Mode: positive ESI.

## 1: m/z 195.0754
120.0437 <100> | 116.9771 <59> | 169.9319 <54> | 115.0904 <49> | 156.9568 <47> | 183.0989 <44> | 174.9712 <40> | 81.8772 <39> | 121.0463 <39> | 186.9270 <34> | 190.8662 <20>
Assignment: [M+H]+ of C9H10N2O3; best candidate, uncertain: 4-Aminohippuric acid, Nc1ccc(C(=O)NCC(=O)O)cc1. Some main peaks are unassigned, so the spectrum may be mixed. Eluted at 49 s.

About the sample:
Instrument: maXis
Sample metadata: run type: standard; dose: 10 µM; extract: methanol
Title: NIH Pharmacologically Active Library
